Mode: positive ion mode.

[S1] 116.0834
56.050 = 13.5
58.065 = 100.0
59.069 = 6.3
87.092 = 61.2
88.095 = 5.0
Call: Low-mass fragments fit 58.065 C3H8N+, 56.050 C3H6N+. RT 8.4 min.

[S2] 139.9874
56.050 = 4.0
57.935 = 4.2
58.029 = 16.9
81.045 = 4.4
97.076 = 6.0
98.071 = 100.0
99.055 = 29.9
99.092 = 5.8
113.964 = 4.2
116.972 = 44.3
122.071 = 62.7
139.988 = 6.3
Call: Likely inorganic or metal-containing ion. This scan alone may not settle the call. RT 8.4 min.

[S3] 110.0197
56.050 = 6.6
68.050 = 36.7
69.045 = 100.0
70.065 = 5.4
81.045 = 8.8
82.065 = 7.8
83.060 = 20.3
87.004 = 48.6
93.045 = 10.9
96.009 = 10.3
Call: Probably not a sample metabolite as such: magnesium adduct ion, MgC2H4N3O+. This scan alone may not settle the call. RT 8.4 min.

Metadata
Source: Canis lupus
MS platform: Q Exactive
Extract: 50% methanol
Method: LC-MS/MS, Q Exactive, DDA
Material: feces
Data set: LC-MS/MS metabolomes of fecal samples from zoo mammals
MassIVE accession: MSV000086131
